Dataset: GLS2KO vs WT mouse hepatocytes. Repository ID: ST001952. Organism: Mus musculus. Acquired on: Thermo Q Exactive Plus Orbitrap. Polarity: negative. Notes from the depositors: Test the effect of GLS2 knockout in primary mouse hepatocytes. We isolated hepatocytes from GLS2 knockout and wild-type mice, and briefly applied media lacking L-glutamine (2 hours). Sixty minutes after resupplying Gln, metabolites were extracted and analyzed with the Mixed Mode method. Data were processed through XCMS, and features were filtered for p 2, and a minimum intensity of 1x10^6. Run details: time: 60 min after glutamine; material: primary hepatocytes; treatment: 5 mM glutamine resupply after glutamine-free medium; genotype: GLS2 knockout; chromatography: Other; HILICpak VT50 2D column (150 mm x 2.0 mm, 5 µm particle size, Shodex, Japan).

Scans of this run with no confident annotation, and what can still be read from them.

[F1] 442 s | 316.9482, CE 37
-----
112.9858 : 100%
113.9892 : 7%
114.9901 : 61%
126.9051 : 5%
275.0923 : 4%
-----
Probably not a sample metabolite as such: salt cluster ion, C5HO6F6Na2-. A better scan would help confirm this. (p = 0.93)

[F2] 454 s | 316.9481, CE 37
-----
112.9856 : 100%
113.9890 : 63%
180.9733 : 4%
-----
Likely inorganic or metal-containing ion. (p = 0.80)

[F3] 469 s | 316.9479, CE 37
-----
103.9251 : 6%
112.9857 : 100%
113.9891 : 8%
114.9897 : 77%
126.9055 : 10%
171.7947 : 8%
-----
Probably not a sample metabolite as such: salt cluster ion, C5HO6F6Na2-. A better scan would help confirm this. (p = 0.93)

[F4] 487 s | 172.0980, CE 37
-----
75.0088 : 5% (C2H3O3- (C6H11N lost))
102.0560 : 100% (C4H8NO2- (C4H6O lost))
-----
Ion C8H14NO3-, likely [M-H]- of C8H15NO3; structure open. (p = 0.81)

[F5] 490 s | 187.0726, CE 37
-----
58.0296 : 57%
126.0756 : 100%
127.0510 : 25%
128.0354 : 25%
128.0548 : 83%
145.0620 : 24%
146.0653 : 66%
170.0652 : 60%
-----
Composition C7H11N2O4-; not identified further. Some main peaks are unassigned, so the spectrum may be mixed.

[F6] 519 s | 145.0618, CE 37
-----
74.0249 : 25% (C2H4NO2- (C3H5NO lost))
109.0407 : 27% (C5H5N2O- (2 H2O lost))
127.0512 : 100% (C5H7N2O2- (H2O lost))
128.0356 : 29% (C5H6NO3- (NH3 lost))
145.0618 : 77% (C5H9N2O3- precursor)
-----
[M-H]- of C5H10N2O3; probably Glutamine, NC(=O)CCC(N)C(=O)O or a near isomer. (p = 0.72).
Structure candidates for C5H10N2O3 [M-H]-, most likely first: Glutamine, NC(=O)CCC(N)C(=O)O (0.43) | something else (0.57)

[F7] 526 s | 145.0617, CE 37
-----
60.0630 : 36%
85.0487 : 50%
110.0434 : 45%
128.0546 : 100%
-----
Composition C5H9N2O3-; not identified further. Some main peaks are unassigned, so the spectrum may be mixed.

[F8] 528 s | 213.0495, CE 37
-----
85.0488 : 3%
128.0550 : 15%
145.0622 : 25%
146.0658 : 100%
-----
Best ion formula, uncertain: C6H10N2NaO5-. Another ion of the same compound would help confirm this. Some main peaks are unassigned, so the spectrum may be mixed.

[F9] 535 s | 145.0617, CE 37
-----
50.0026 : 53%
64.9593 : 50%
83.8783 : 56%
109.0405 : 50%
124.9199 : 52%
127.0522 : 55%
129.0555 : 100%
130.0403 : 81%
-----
Ion C5H9N2O3-, likely [M-H]- of C5H10N2O3; structure open. Some main peaks are unassigned, so the spectrum may be mixed.

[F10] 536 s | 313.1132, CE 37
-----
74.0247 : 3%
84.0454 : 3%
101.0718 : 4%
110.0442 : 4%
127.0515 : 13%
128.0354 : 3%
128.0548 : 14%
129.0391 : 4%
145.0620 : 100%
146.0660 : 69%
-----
Unassigned.

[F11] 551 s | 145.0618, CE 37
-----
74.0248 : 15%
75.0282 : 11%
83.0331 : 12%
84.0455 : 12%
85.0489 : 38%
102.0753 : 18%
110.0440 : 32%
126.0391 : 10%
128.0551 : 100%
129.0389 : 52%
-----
Ion C5H9N2O3-, likely [M-H]- of C5H10N2O3; structure open. Some main peaks are unassigned, so the spectrum may be mixed.

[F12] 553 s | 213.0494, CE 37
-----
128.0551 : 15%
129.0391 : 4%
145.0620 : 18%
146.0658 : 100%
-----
Composition C6H10N2NaO5-; not identified further. Another ion of the same compound would help confirm this. Some main peaks are unassigned, so the spectrum may be mixed.

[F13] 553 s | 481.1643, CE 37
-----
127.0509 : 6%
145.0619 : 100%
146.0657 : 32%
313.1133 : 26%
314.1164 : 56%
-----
Unknown.

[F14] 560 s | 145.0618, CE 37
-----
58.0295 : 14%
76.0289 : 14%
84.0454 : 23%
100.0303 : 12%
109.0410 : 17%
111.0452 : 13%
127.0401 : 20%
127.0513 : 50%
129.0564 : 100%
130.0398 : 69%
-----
Composition C5H9N2O3-; not identified further.

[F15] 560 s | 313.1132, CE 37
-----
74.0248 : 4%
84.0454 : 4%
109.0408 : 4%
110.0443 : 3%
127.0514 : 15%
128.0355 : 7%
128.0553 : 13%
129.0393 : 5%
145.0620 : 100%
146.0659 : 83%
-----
No annotation.
